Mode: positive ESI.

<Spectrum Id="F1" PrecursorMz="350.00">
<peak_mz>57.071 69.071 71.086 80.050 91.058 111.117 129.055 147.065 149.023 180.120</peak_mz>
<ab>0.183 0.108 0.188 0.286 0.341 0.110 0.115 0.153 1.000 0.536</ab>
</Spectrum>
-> Fragments with one fitting formula: 129.055 C6H9O3+, 111.117 C8H15+, 80.050 C5H6N+. RT = 99 s

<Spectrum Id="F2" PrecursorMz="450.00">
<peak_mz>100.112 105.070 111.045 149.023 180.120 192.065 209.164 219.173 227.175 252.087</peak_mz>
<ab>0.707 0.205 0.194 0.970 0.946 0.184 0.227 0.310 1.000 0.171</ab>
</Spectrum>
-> Fragments with one fitting formula: 105.070 C8H9+, 100.112 C6H14N+. RT = 99 s

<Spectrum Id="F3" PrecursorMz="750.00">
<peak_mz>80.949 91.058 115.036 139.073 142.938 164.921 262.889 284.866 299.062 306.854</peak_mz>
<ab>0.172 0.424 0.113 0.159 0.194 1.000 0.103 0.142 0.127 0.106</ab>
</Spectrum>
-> No confident match or formula. RT = 100 s

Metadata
Study organism: Water
Sample: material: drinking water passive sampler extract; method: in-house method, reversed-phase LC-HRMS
Tags: Network
Accession: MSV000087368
